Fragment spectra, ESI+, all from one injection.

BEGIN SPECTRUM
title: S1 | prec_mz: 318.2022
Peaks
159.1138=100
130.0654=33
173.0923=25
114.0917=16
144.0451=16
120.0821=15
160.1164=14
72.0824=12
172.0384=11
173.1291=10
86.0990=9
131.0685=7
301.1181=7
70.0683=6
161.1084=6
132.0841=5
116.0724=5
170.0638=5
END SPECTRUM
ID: Best ion formula, uncertain: C14H28N3O5+. RT 128 s.
Ranked candidates for C14H27N3O5 [M+H]+: Ser-Val-Leu, CC(C)CC(NC(=O)C(NC(=O)C(N)CO)C(C)C)C(=O)O: 15% | Ser-Val-Ile, CCC(C)C(NC(=O)C(NC(=O)C(N)CO)C(C)C)C(=O)O: 5% | Leu-Ser-Val, CC(C)CC(N)C(=O)NC(CO)C(=O)NC(C(=O)O)C(C)C: 4% | Val-Ser-Ile, CCC(C)C(NC(=O)C(CO)NC(=O)C(N)C(C)C)C(=O)O: 3% | other: 73%
Annotated peaks: 173.1291 C8H17N2O2+ | 173.0923 C7H13N2O3+ | 161.1084 C10H13N2+ | 159.1138 C7H15N2O2+ | 144.0451 C9H6NO+ | 130.0654 C9H8N+ | 120.0821 C8H10N+ | 114.0917 C6H12NO+

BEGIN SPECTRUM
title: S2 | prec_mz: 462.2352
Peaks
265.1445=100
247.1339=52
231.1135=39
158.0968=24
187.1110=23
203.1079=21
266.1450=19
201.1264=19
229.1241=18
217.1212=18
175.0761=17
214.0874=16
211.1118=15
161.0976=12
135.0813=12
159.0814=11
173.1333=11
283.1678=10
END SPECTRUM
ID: Best ion formula, uncertain: C21H36NO10+. A better scan would help confirm this. RT 112 s.
Annotated peaks: 265.1445 C15H21O4+ | 247.1339 C15H19O3+ | 214.0874 C13H12NO2+ | 211.1118 C15H15O+ | 203.1079 C13H15O2+ | 175.0761 C11H11O2+ | 173.1333 C13H17+ | 161.0976 C11H13O+ | 159.0814 C11H11O+ | 158.0968 C11H12N+ | 135.0813 C9H11O+

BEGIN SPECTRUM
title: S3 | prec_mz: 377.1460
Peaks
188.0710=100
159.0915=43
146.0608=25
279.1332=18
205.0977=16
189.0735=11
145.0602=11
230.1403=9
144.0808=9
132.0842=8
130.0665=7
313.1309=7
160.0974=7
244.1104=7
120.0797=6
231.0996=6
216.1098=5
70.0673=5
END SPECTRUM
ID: Likely NC(CC(=O)O)C(=O)NCC(=O)NC(Cc1c[nH]c2ccccc12)C(=O)O or a close isomer (C17H20N4O6, [M+H]+). RT 129 s.
Ranked candidates for C17H20N4O6 [M+H]+: NC(CC(=O)O)C(=O)NCC(=O)NC(Cc1c[nH]c2ccccc12)C(=O)O: 70% | NCC(=O)NC(CC(=O)O)C(=O)NC(Cc1c[nH]c2ccccc12)C(=O)O: 4% | other: 26%
Annotated peaks: 313.1309 C16H17N4O3+ (loss of CH2O2 + H2O) | 205.0977 C11H13N2O2+ | 188.0710 C11H10NO2+ | 159.0915 C10H11N2+ | 146.0608 C9H8NO+ | 144.0808 C10H10N+ | 130.0665 C9H8N+

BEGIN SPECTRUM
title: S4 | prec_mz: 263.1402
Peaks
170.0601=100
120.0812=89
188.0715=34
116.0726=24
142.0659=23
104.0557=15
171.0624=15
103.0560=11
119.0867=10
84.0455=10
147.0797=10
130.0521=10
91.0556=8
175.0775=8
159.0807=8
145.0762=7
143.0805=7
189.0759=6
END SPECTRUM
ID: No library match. No formula scored well. Small ions: 145.0762 C9H9N2+, 142.0659 C10H8N+, 120.0812 C8H10N+. Possible markers: 120.0812 (phenylalanine immonium). RT 111 s.

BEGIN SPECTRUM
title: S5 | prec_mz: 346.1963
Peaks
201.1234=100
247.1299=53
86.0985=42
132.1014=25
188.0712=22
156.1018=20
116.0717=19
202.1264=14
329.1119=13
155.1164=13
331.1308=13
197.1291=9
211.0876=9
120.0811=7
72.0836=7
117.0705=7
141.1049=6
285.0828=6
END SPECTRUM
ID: Ion C15H28N3O6+, likely [M+H]+ of C15H27N3O6; structure open. A better scan would help confirm this. RT 113 s.
Annotated peaks: 247.1299 C10H19N2O5+ (loss of C5H9NO) | 201.1234 C9H17N2O3+ | 197.1291 C10H17N2O2+ | 188.0712 C11H10NO2+ | 156.1018 C8H14NO2+ | 132.1014 C6H14NO2+ | 120.0811 C8H10N+ | 117.0705 C9H9+ | 116.0717 C5H10NO2+

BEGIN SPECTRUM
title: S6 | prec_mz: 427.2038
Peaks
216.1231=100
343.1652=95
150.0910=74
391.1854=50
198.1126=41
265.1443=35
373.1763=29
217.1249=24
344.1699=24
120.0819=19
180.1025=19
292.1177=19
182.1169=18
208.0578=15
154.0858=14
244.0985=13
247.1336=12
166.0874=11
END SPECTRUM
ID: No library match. No formula scored well. Small ions: 166.0874 C9H12NO2+. RT 117 s.

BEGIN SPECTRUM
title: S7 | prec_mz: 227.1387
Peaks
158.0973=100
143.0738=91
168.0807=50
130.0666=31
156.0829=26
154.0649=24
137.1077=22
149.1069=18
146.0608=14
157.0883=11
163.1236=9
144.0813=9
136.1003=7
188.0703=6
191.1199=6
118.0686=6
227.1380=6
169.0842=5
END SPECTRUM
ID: Ion formula C11H19N2O3+; adduct and structure open. A better scan would help confirm this. RT 116 s.

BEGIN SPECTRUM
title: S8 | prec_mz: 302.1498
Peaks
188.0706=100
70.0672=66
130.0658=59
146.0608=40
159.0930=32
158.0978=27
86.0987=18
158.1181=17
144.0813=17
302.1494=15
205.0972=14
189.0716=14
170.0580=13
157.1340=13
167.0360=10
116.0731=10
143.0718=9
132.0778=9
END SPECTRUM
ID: Tentatively prolyltryptophan, O=C(O)C(Cc1c[nH]c2ccccc12)NC(=O)C1CCCN1 or a related isomer (C16H19N3O3, [M+H]+). RT 121 s.
Ranked candidates for C16H19N3O3 [M+H]+: prolyltryptophan, O=C(O)C(Cc1c[nH]c2ccccc12)NC(=O)C1CCCN1: 63% | other: 37%
Annotated peaks: 302.1494 C16H20N3O3+ precursor | 205.0972 C11H13N2O2+ (loss of C5H7NO) | 188.0706 C11H10NO2+ | 159.0930 C10H11N2+ | 158.1181 C8H16NO2+ | 158.0978 C11H12N+ | 146.0608 C9H8NO+ | 144.0813 C10H10N+ | 132.0778 C4H10N3O2+ | 130.0658 C9H8N+

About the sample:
Source given for the study: food metagenome
Instrument: maXis
Food category: food_source_plant
Material: Miso_fermented_soybean_paste
Setting: solid material, frozen
Method: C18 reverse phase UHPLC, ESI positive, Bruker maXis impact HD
Extract: ethanol-water (19:1)
Title: GFOP - Food - Beverage - Data set 1
Tags: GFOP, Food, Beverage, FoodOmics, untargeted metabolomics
